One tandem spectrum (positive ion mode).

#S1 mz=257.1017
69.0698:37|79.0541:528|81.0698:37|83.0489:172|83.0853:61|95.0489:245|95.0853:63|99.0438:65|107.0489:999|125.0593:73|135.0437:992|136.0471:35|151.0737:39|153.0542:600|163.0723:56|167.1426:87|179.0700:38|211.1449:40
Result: Best ion formula, uncertain: C12H17O6+. This ion alone may not settle the call. Estimated probability 0.78. Retention time: 3.8 min.
Annotated peaks: 153.0542 C8H9O3+; 135.0437 C8H7O2+; 125.0593 C7H9O2+; 107.0489 C7H7O+; 99.0438 C5H7O2+; 95.0853 C7H11+; 95.0489 C6H7O+; 83.0853 C6H11+; 83.0489 C5H7O+; 79.0541 C6H7+

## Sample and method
Organism or sample type: Alternaria
MS platform: Q Exactive
Material: fungal culture extract
Time: 3 weeks
Extract: ethyl acetate
Method: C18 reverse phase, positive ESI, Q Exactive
Project: Chemical and Genetic Fungal Diversity
Tags: LCMS, ALTERNARIA
Accession: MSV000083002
